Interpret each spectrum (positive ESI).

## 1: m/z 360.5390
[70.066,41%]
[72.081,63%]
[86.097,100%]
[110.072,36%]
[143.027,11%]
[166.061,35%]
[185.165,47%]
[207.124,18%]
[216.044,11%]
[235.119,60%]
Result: Fragments with one fitting formula: 110.072 C5H8N3+, 86.097 C5H12N+, 72.081 C4H10N+, 70.066 C4H8N+. Possible markers: 110.072 (histidine immonium), 86.097 (leucine or isoleucine immonium), 70.066 (proline immonium). Elutes at 9.1 min.

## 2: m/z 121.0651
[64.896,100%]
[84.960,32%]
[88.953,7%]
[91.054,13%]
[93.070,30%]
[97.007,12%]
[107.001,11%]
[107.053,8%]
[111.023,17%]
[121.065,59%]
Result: Best ion formula, uncertain: C8H9O+. The call may need more than this one scan. Much of the strong signal is not assigned to this ion. Elutes at 8.6 min.

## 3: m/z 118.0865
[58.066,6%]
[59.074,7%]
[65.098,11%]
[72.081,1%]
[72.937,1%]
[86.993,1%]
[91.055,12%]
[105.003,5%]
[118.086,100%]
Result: Composition C5H12NO2+; not identified further. Elutes at 8.2 min.

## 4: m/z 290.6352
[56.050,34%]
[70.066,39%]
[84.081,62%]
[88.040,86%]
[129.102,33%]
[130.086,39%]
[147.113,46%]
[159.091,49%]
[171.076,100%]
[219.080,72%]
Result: Fragments with one fitting formula: 88.040 C3H6NO2+, 84.081 C5H10N+, 70.066 C4H8N+, 56.050 C3H6N+. Possible markers: 84.081 (lysine or pipecolate immonium), 70.066 (proline immonium). Elutes at 8.5 min.

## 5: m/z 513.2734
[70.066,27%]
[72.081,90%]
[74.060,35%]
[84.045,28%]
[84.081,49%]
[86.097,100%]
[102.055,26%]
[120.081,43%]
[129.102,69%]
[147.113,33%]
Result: Fragments with one fitting formula: 147.113 C6H15N2O2+, 129.102 C6H13N2O+, 120.081 C8H10N+, 102.055 C4H8NO2+, 86.097 C5H12N+, 84.081 C5H10N+, 84.045 C4H6NO+, 74.060 C3H8NO+, 72.081 C4H10N+, 70.066 C4H8N+. Possible markers: 120.081 (phenylalanine immonium), 86.097 (leucine or isoleucine immonium), 84.081 (lysine or pipecolate immonium). Elutes at 9.5 min.

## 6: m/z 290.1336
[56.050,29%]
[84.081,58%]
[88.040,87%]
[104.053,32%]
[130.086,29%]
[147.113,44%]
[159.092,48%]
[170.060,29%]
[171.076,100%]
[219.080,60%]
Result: Fragments with one fitting formula: 171.076 C7H11N2O3+, 159.092 C10H11N2+, 147.113 C6H15N2O2+, 130.086 C6H12NO2+, 88.040 C3H6NO2+, 84.081 C5H10N+, 56.050 C3H6N+. Possible markers: 159.092 (tryptophan immonium), 84.081 (lysine or pipecolate immonium). Elutes at 8.5 min.

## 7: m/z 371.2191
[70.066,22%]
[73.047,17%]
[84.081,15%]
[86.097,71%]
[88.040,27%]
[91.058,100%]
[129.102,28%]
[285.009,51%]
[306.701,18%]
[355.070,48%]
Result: Fragments with one fitting formula: 129.102 C6H13N2O+, 88.040 C3H6NO2+, 86.097 C5H12N+, 84.081 C5H10N+, 70.066 C4H8N+. Possible markers: 86.097 (leucine or isoleucine immonium), 70.066 (proline immonium). Elutes at 9.0 min.

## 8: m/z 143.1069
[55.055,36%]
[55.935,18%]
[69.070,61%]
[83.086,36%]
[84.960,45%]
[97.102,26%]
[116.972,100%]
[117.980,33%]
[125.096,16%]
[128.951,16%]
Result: Likely formula C8H14O2 ([M+H]+, ion C8H15O2+). Much of the strong signal is not assigned to this ion. Elutes at 8.9 min.

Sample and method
Sample origin: Pavona decussata
Acquired on: ThermoTM Q-ExactiveTM mass spectrometer
Preparation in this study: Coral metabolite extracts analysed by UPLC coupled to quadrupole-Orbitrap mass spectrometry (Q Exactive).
Run details: material: coral
Dataset: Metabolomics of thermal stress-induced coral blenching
